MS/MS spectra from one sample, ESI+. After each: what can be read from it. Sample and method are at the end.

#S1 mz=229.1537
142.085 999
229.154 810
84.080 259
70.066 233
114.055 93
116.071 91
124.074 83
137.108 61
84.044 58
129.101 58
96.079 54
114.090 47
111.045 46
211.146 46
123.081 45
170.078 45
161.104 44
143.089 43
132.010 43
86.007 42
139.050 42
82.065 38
Tentatively Tmap, CC(C(=O)N1CCCC1C(=O)[O-])[N+](C)(C)C (C11H21N2O3, [M]+). A better scan would help confirm this. Retention time: 0.5 min.
Structure candidates for C11H20N2O3 [M]+, most likely first: Tmap, CC(C(=O)N1CCCC1C(=O)[O-])[N+](C)(C)C: 0.63; other: 0.37

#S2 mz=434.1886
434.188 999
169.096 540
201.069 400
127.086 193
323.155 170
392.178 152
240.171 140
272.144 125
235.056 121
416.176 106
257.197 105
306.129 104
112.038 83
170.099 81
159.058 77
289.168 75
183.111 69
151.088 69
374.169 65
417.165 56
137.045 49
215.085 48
Mass differences fit H2O to 416.176, C2H2O to 392.178, C2H4O2 to 374.169. Likely formula C17H31N5O4S2 ([M+H]+, ion C17H32N5O4S2+). A better scan would help confirm this. Retention time: 0.5 min.

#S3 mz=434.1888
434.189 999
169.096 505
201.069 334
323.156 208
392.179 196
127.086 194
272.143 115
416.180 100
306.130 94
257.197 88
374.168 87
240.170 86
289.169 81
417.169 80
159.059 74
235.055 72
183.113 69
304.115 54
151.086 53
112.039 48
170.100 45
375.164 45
Mass differences fit H2O to 416.180, C2H2O to 392.179, C2H4O2 to 374.168. Likely formula C17H31N5O4S2 ([M+H]+, ion C17H32N5O4S2+). Class: Carboxylic acids and derivatives. Retention time: 0.6 min.

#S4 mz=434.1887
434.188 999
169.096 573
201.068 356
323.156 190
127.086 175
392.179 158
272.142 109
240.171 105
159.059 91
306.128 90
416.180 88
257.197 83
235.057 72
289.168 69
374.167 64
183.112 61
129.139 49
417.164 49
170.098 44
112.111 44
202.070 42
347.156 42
Mass differences fit H2O to 416.180, C2H2O to 392.179, C2H4O2 to 374.167. Likely formula C17H31N5O4S2 ([M+H]+, ion C17H32N5O4S2+). Class: Carboxylic acids and derivatives. Retention time: 0.6 min.

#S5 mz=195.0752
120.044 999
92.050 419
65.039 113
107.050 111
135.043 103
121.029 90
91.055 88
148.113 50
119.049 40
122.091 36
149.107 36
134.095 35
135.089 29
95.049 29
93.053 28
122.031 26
Mass differences fit C2H5NO2 to 120.044. Assigned ions: 135.043 C8H7O2+, 121.029 C7H5O2+, 120.044 C7H6NO+, 107.050 C7H7O+, 92.050 C6H6N+, 65.039 C5H5+. [M+H]+ of C9H10N2O3, probably 4-Aminohippuric acid, Nc1ccc(C(=O)NCC(=O)O)cc1. Class: Benzene and substituted derivatives. Retention time: 0.9 min.
Structure candidates for C9H10N2O3 [M+H]+, most likely first: 4-Aminohippuric acid, Nc1ccc(C(=O)NCC(=O)O)cc1: 0.81; other: 0.19

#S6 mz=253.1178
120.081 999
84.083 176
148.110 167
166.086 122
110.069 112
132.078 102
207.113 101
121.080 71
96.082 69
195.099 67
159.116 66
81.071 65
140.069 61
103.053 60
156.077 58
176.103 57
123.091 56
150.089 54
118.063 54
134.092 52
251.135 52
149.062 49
Mass differences fit CH2O2 to 207.113. Main product ions: 207.113 C11H15N2O2+, 166.086 C9H12NO2+, 148.110 C10H14N+, 120.081 C8H10N+, 96.082 C6H10N+, 81.071 C6H9+. Tentatively Ser-phe, NC(CO)C(=O)NC(Cc1ccccc1)C(=O)O or a related isomer (C12H16N2O4, [M+H]+). Class: Carboxylic acids and derivatives. Retention time: 1.1 min.
Structure candidates for C12H16N2O4 [M+H]+, most likely first: Ser-phe, NC(CO)C(=O)NC(Cc1ccccc1)C(=O)O: 0.36; H-Phe-Ser-OH, NC(Cc1ccccc1)C(=O)NC(CO)C(=O)O: 0.03; other: 0.61

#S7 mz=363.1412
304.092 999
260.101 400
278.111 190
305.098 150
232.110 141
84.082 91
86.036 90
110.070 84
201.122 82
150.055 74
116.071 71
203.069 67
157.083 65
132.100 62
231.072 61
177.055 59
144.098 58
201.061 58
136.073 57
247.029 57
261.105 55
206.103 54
Fragments with one fitting formula: 116.071 C5H10NO2+, 84.082 C5H10N+. Retention time: 1.2 min.

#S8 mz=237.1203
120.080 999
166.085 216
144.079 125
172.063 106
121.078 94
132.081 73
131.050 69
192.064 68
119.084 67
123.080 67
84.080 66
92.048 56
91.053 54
Fragments with one fitting formula: 84.080 C5H10N+. Retention time: 1.3 min.

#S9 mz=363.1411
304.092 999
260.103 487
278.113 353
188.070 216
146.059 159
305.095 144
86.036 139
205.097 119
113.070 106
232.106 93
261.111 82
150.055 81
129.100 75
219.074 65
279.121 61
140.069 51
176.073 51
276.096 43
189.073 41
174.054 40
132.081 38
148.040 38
Candidate ion formulas, none certain: C14H23N2O9+ 0.30. Retention time: 1.3 min.

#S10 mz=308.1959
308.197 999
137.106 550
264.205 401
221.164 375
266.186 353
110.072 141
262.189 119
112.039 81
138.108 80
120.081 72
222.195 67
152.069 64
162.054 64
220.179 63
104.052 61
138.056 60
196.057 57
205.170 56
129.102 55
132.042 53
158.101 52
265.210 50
Mass differences fit C2H2O to 266.186, CO2 to 264.205, CH2O2 to 262.189, C3H2O3 to 222.195. Likely formula C16H25N3O3 ([M+H]+, ion C16H26N3O3+). A better scan would help confirm this. Retention time: 1.4 min.

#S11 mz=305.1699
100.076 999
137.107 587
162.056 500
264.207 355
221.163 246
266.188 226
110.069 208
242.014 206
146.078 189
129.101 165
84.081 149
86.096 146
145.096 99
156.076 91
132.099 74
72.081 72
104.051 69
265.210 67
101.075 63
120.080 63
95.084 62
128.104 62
Likely formula C13H24N2O6 ([M+H]+, ion C13H25N2O6+). Retention time: 1.5 min.

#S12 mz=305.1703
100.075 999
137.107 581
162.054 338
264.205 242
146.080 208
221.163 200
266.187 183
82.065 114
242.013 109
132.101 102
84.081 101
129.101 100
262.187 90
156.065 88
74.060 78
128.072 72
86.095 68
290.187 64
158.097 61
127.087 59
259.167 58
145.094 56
Likely formula C13H24N2O6 ([M+H]+, ion C13H25N2O6+). Retention time: 1.5 min.

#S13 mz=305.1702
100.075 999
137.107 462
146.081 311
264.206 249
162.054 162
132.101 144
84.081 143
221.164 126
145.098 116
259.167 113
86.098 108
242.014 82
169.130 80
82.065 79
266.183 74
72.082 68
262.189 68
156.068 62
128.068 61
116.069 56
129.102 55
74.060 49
Likely formula C13H24N2O6 ([M+H]+, ion C13H25N2O6+). Retention time: 1.5 min.

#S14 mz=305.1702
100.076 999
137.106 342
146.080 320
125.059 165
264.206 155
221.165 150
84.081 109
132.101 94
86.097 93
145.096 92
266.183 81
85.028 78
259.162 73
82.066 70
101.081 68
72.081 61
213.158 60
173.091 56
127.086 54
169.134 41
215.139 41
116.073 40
Likely formula C13H24N2O6 ([M+H]+, ion C13H25N2O6+). Retention time: 1.6 min.

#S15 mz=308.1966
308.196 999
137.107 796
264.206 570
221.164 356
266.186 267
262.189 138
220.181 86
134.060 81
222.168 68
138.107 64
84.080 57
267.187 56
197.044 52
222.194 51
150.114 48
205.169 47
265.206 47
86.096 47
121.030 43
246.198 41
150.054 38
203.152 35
Mass differences fit C2H2O to 266.186, CO2 to 264.206, CH2O2 to 262.189. Likely formula C16H25N3O3 ([M+H]+, ion C16H26N3O3+). Class: Carboxylic acids and derivatives. A better scan would help confirm this. Retention time: 1.8 min.

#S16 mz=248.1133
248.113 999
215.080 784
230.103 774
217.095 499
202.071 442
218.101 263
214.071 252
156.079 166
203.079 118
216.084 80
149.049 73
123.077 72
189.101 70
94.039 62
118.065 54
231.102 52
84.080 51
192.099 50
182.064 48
Mass differences fit H2O to 230.103, CH2O to 218.101, C2H6O to 202.071. Likely formula C11H13N5O2 ([M+H]+, ion C11H14N5O2+). Retention time: 1.8 min.
Structure candidates for C11H13N5O2 [M+H]+, most likely first: CC(CO)c1cn2c3nc[nH]c3c(=O)n(C)c2n1 (in silico): 0.17; other: 0.83

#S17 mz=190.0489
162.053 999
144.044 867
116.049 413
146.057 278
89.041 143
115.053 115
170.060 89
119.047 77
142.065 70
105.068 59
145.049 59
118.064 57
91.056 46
Mass differences fit CO to 162.053, CO2 to 146.057, CH2O2 to 144.044, C2H2O3 to 116.049. Ion formula probably C10H8NO3+. A better scan would help confirm this. Retention time: 2.0 min.

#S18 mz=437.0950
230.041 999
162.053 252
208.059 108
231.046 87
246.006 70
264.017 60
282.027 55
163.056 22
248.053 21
Main product ions: 230.041 C10H9NNaO4+, 162.053 C7H9NNaO2+. Ion formula probably C20H18N2NaO8+. Retention time: 2.2 min.

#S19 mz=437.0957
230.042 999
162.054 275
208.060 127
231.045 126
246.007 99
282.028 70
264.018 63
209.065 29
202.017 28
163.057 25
Ion formula probably C20H18N2NaO8+. Retention time: 2.2 min.

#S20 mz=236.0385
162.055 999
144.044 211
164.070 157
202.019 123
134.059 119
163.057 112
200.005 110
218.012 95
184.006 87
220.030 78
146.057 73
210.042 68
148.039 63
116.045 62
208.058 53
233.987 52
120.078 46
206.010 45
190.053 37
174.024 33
Candidate ion formulas, none certain: C11H10NO3S+ 0.45. Retention time: 2.3 min.

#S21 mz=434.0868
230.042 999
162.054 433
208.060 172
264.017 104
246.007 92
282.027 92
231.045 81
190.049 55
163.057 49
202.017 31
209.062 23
Candidate ion formulas, none certain: C15H20N3O10S+ 0.34. Retention time: 2.3 min.

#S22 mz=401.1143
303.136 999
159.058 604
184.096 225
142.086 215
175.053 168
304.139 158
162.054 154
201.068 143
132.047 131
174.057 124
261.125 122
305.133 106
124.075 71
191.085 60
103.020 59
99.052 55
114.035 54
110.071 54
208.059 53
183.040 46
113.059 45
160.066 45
Mass differences fit H3PO4 to 303.136. Tentatively S-acetylphosphopantotheine, CC(=O)SCCNC(=O)CCNC(=O)C(O)C(C)(C)COP(=O)(O)O (C13H25N2O8PS, [M+H]+). Class: Carboxylic acids and derivatives. Retention time: 2.4 min.
Structure candidates for C13H25N2O8PS [M+H]+, most likely first: S-acetylphosphopantotheine, CC(=O)SCCNC(=O)CCNC(=O)C(O)C(C)(C)COP(=O)(O)O: 0.67; other: 0.33

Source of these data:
Organism or sample type: Mus musculus
Mass spectrometer: maXis
Preparation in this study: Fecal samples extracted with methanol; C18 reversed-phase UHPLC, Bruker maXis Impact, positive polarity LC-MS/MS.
This injection: extract: methanol; method: C18 RP-UHPLC, positive mode, maXis Impact; material: feces
Data set: SEED Mouse Fecal
Accession: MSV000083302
